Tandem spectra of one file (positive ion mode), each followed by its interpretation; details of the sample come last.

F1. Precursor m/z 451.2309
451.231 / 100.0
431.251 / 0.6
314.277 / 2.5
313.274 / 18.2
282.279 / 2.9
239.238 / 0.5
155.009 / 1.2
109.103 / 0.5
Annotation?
Ion formula C22H36NaO8+; adduct and structure open. Another ion of the same compound would help confirm this. Retention 7.0 min.

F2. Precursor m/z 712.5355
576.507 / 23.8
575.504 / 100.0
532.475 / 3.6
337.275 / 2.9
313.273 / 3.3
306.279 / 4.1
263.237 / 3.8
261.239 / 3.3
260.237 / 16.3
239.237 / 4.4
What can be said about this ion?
Tentatively the lipid HexCer 34:3;O3 (C40H73NO9, [M+H]+). Estimated probability 0.69. Retention 9.6 min.
Peaks:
  575.504 = C37H67O4+
  306.279 = C20H36NO+
  260.237 = C18H30N+
  239.237 = C16H31O+

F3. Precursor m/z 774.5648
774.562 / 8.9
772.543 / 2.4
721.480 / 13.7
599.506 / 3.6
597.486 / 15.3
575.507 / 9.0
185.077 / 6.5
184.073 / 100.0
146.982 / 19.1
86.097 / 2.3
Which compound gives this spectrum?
Ion C42H81NO9P+, likely [M+H]+ of C42H80NO9P; structure open. Estimated probability 0.88. Retention 10.4 min.
Peaks:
  774.562 = C42H81NO9P+ precursor
  184.073 = C5H15NO4P+

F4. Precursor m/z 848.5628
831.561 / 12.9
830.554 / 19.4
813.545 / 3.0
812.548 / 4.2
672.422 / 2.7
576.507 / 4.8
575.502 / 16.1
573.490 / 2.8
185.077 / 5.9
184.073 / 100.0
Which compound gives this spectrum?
Tentative composition C44H83NO12P+. Estimated probability 0.69. Retention 6.7 min.
Peaks:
  831.561 = C44H82NO11P+•
  830.554 = C44H81NO11P+
  575.502 = C37H67O4+
  184.073 = C5H15NO4P+

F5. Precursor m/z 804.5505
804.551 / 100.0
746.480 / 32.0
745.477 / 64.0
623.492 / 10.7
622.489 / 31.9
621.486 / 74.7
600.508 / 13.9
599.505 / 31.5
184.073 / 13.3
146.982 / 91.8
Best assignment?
Tentatively the lipid PC 36:4 (C44H80NO8P, [M+Na]+). Estimated probability 0.60. Retention 8.9 min.
Peaks:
  804.551 = C44H80NNaO8P+ precursor
  745.477 = C41H71NaO8P+
  599.505 = C39H67O4+
  146.982 = C2H5NaO4P+

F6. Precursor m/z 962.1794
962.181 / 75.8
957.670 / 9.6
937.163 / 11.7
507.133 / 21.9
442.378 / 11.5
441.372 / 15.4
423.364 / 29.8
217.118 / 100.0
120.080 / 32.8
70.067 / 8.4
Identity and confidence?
Small ions: 120.080 C8H10N+. Often a marker: 120.080 (phenylalanine immonium); isomers are possible. Retention 6.0 min.

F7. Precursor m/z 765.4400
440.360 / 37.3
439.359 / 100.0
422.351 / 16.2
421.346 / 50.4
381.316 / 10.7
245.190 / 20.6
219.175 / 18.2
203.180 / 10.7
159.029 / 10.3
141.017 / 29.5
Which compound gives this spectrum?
Ion C41H65O13+, likely [M+H]+ of C41H64O13; structure open. Estimated probability 0.74. Retention 6.2 min.
Peaks:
  439.359 = C30H47O2+
  421.346 = C30H45O+
  381.316 = C27H41O+
  245.190 = C17H25O+
  203.180 = C15H23+
  159.029 = C6H7O5+

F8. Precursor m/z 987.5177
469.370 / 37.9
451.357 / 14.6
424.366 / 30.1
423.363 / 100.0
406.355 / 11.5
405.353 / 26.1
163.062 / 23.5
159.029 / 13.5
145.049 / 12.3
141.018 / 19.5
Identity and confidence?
Ion C49H79O20+, likely [M+H]+ of C49H78O20; structure open. Estimated probability 0.90. Retention 6.3 min.
Peaks:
  451.357 = C31H47O2+
  423.363 = C30H47O+
  405.353 = C30H45+
  159.029 = C6H7O5+
  145.049 = C6H9O4+
  141.018 = C6H5O4+

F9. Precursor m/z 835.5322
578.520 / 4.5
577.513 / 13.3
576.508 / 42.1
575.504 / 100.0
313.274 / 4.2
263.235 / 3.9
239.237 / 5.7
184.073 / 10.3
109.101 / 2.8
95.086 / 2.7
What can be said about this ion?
Tentatively the lipid PI 34:2 (C43H79O13P, [M+H]+). Estimated probability 0.64. Retention 8.4 min.
Peaks:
  575.504 = C37H67O4+
  313.274 = C19H37O3+
  239.237 = C16H31O+
  184.073 = C9H12O4+•

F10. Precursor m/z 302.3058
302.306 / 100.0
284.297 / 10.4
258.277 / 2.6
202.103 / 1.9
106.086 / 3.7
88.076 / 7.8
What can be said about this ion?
Ion formula C18H40NO2+; adduct and structure open. A better scan would help confirm this. Retention 6.4 min.

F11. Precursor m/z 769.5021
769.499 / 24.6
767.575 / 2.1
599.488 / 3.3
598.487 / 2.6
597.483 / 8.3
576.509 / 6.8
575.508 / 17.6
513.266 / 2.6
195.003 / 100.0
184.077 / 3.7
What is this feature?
Ion C40H75NaO10P+, likely [M+Na]+ of C40H75O10P; structure open. Estimated probability 0.85. Retention 11.9 min.
Peaks:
  769.499 = C40H75NaO10P+ precursor
  195.003 = C3H9NaO6P+

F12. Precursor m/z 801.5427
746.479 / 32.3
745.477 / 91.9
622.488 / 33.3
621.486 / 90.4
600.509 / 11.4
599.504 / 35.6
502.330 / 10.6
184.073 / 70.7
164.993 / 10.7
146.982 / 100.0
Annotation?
Losses from the precursor: C4H8 to 745.477. Retention 8.3 min.

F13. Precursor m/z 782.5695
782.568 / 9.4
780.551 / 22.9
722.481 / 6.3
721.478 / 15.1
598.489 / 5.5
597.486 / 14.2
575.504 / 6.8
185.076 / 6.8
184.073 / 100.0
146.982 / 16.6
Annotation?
Tentative composition C44H81NO8P+. Estimated probability 0.70. Retention 10.1 min.
Peaks:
  782.568 = C44H81NO8P+ precursor
  575.504 = C37H67O4+
  184.073 = C5H15NO4P+

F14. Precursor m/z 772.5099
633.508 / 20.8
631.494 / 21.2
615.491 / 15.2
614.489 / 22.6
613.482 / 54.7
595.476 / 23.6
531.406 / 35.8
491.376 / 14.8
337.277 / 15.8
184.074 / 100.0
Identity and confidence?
Tentative composition C41H75NO10P+. Estimated probability 0.60. Retention 8.7 min.
Peaks:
  633.508 = C39H69O6+
  631.494 = C39H67O6+
  615.491 = C39H68O3P+
  614.489 = C35H69NO5P+
  531.406 = C33H55O5+
  337.277 = C24H35N+•
  184.074 = C5H15NO4P+

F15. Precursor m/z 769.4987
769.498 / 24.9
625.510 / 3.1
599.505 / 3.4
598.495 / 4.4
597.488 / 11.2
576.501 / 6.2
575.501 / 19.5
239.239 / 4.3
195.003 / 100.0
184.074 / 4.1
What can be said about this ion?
Tentative composition C40H75NaO10P+. Retention 12.7 min.
Peaks:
  769.498 = C40H75NaO10P+ precursor
  597.488 = C39H65O4+
  195.003 = C3H9NaO6P+

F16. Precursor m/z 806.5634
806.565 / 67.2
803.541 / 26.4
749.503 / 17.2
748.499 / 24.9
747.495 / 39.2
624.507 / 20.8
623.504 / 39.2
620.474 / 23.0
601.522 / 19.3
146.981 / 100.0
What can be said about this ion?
Tentative composition C44H82NNaO8P+. A better scan would help confirm this. Estimated probability 0.71. Retention 12.2 min.
Peaks:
  806.565 = C44H82NNaO8P+ precursor
  748.499 = C41H74NaO8P+•
  747.495 = C41H73NaO8P+
  624.507 = C35H72NNaO4P+
  623.504 = C41H67O4+
  601.522 = C42H67NO+•
  146.981 = C2H5NaO4P+

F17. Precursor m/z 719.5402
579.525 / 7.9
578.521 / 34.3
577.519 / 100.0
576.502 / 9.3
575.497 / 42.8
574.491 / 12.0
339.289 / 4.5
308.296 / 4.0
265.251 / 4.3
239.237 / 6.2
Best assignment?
Tentative composition C39H77NO8P+. The selected precursor is its M+1 isotope peak. Estimated probability 0.84. Retention 10.9 min.

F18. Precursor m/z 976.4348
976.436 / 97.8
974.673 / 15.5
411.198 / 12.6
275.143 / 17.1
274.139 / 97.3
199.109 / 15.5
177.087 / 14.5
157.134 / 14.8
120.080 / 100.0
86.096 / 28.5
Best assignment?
Small ions: 86.096 C5H12N+. Often a marker: 86.096 (leucine or isoleucine immonium); isomers are possible. Retention 6.0 min.

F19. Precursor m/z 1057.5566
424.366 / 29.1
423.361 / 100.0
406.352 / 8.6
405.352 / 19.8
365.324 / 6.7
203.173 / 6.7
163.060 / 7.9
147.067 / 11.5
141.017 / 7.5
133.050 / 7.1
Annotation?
Small ions: 163.060 C6H11O5+, 147.067 C7H7N4+. Retention 5.8 min.

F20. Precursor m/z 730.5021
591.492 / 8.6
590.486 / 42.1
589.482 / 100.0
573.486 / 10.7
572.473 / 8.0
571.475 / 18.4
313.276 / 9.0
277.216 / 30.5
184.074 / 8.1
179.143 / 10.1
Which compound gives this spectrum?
Tentative composition C39H73NO9P+. Class: Glycerophospholipids. Estimated probability 0.86. Retention 9.6 min.
Peaks:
  589.482 = C37H65O5+
  573.486 = C37H65O4+
  277.216 = C18H29O2+
  184.074 = C5H15NO4P+
  179.143 = C12H19O+

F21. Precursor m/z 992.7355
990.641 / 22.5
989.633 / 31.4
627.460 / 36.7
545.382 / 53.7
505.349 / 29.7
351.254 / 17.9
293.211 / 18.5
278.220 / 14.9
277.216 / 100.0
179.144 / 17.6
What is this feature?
Unknown. Retention 9.7 min.

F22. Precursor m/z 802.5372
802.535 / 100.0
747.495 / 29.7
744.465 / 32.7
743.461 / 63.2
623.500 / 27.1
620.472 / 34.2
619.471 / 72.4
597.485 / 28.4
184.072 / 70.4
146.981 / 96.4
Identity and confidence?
Ion C44H78NNaO8P+, likely [M+Na]+ of C44H78NO8P; structure open. Estimated probability 0.88. Retention 11.3 min.
Peaks:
  802.535 = C44H78NNaO8P+ precursor
  743.461 = C41H69NaO8P+
  146.981 = C2H5NaO4P+

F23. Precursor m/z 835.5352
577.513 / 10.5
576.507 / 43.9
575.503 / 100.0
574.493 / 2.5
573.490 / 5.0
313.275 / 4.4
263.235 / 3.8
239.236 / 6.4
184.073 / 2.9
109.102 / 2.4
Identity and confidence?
Tentatively the lipid PI 34:2 (C43H79O13P, [M+H]+). Estimated probability 0.64. Retention 7.4 min.
Peaks:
  575.503 = C37H67O4+
  573.490 = C37H65O4+
  313.275 = C19H37O3+
  239.236 = C16H31O+

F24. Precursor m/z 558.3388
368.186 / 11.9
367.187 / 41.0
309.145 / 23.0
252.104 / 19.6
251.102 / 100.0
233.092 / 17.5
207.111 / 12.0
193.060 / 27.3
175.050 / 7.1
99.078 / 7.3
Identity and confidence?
Tentative composition C27H48N3O9+. Estimated probability 0.59. Retention 6.4 min.
Peaks:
  367.187 = C18H27N2O6+
  309.145 = C15H21N2O5+
  251.102 = C12H15N2O4+
  233.092 = C12H13N2O3+
  193.060 = C9H9N2O3+
  175.050 = C9H7N2O2+

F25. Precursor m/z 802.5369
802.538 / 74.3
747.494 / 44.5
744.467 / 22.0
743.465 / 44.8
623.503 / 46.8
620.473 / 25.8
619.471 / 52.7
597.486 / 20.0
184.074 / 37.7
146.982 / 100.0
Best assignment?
Probably PC 36:5, C44H78NO8P, as [M+Na]+. A better scan would help confirm this. Estimated probability 0.86. Retention 13.2 min.
Peaks:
  802.538 = C44H78NNaO8P+ precursor
  743.465 = C41H69NaO8P+
  146.982 = C2H5NaO4P+

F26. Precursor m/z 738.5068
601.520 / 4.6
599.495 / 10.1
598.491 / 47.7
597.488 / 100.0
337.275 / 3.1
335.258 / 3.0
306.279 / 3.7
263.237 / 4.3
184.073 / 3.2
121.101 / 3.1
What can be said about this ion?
Probably PE 34:2, C39H74NO8P, as [M+Na]+. Another ion of the same compound would help confirm this. Estimated probability 0.79. Retention 10.1 min.
Peaks:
  263.237 = C18H31O+

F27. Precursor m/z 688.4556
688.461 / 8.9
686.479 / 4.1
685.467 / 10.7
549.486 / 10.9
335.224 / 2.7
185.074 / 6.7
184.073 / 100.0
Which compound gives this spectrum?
Tentatively the lipid PS 30:1 (C36H68NO10P, [M+H-H2O]+). Estimated probability 0.68. Retention 9.0 min.
Peaks:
  688.461 = C36H67NO9P+ precursor
  549.486 = C35H65O4+
  184.073 = C5H15NO4P+

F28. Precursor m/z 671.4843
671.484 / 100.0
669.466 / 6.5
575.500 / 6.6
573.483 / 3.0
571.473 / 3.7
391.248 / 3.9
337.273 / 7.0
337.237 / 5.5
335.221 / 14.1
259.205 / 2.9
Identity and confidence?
Tentative composition C39H68NaO7+. The call may need more than this one scan. Estimated probability 0.54. Retention 10.0 min.
Peaks:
  671.484 = C39H68NaO7+ precursor
  571.473 = C37H63O4+
  391.248 = C23H35O5+
  337.273 = C21H37O3+
  337.237 = C20H33O4+
  335.221 = C20H31O4+
  259.205 = C18H27O+

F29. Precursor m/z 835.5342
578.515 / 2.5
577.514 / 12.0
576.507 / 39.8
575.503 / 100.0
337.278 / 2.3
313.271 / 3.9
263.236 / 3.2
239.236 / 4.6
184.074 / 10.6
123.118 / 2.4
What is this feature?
Tentatively the lipid PI 34:2 (C43H79O13P, [M+H]+). Estimated probability 0.64. Retention 8.9 min.
Peaks:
  575.503 = C37H67O4+
  184.074 = C9H12O4+•

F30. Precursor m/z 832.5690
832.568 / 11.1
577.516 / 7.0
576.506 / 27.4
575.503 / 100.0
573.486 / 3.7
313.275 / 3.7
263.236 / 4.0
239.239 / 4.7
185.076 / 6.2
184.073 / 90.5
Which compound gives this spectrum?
Tentative composition C44H83NO11P+. Estimated probability 0.60. Retention 7.7 min.
Peaks:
  832.568 = C44H83NO11P+ precursor
  575.503 = C37H67O4+
  263.236 = C18H31O+
  184.073 = C5H15NO4P+

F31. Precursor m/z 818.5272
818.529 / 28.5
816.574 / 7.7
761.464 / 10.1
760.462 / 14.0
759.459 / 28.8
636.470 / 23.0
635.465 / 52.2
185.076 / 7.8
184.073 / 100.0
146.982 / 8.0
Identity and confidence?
Tentative composition C44H78NNaO9P+. Estimated probability 0.83. Retention 9.4 min.
Peaks:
  818.529 = C44H78NNaO9P+ precursor
  759.459 = C41H69NaO9P+
  146.982 = C2H5NaO4P+

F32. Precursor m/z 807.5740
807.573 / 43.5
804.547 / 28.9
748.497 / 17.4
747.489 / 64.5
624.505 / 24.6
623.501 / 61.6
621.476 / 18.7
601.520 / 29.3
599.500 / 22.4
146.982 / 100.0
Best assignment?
Tentative composition C48H80NaO8+. The call may need more than this one scan. Retention 10.8 min.

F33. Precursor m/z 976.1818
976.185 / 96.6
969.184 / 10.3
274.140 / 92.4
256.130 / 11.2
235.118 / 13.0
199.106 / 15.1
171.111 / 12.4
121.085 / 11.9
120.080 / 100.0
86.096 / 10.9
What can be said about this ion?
Small ions: 120.080 C8H10N+, 86.096 C5H12N+. Often a marker: 120.080 (phenylalanine immonium); isomers are possible. Retention 6.0 min.

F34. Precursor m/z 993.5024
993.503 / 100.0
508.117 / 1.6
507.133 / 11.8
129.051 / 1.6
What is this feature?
Tentative composition C49H78NaO19+. Estimated probability 0.72. Retention 6.4 min.

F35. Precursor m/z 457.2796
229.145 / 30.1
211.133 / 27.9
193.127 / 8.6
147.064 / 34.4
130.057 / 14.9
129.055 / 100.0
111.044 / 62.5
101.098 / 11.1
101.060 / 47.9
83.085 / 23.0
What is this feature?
Tentative composition C24H41O8+. Estimated probability 0.82. Retention 7.3 min.
Structure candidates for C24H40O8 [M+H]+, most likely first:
  O=C1CCCCC(=O)OCCCCCCOC(=O)CCCCC(=O)OCCCCCCO1 (in silico): 0.20
  none of these: 0.80
Peaks:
  211.133 = C12H19O3+
  147.064 = C6H11O4+
  129.055 = C6H9O3+
  111.044 = C6H7O2+
  101.060 = C5H9O2+
  83.085 = C6H11+

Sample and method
Source given for the study: food metagenome
Acquired on: maXis
Preparation in this study: Ethanol extraction of food samples; C18 reversed-phase UHPLC on a Bruker maXis Impact, positive-mode LC-MS/MS.
Sample metadata: extract: ethanol; material: tofu; food group: Tofu; method: C18 RP-UHPLC, positive mode, maXis Impact
Data set: GFOP - Food - Plate15 grain
Repository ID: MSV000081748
